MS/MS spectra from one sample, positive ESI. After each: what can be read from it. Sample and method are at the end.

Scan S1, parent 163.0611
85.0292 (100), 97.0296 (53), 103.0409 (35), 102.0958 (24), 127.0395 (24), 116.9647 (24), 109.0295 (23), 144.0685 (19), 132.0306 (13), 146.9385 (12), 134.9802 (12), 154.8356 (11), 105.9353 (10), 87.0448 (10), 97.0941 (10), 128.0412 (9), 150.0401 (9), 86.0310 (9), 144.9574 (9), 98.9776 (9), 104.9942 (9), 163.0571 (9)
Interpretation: Mass differences fit 3 H2O to 109.0295, C2H4O2 to 103.0409. Observed at 18 s.

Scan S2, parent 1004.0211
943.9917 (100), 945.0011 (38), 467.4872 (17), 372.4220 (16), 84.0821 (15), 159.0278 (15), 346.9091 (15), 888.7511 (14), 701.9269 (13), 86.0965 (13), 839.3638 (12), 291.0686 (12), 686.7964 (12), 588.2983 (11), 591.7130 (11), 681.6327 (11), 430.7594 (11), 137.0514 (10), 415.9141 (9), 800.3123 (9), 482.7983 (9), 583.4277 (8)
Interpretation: Unknown. Observed at 67 s.

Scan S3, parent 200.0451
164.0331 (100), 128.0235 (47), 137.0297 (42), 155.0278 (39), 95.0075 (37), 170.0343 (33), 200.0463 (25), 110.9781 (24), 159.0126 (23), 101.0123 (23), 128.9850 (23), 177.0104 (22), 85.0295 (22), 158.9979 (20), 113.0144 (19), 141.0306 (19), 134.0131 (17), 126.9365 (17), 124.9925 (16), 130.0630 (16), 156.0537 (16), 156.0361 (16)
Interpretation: No confident match or formula. Observed at 19 s.

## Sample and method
Source: Mus musculus
Mass spectrometer: maXis 4G
Preparation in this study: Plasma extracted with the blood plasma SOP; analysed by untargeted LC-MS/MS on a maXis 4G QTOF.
Sample: group: specific-pathogen-free mouse
Data set: Nobel twin study blood plasma
Tags: blood, serum, twins, NAFLD, Cirrhosis
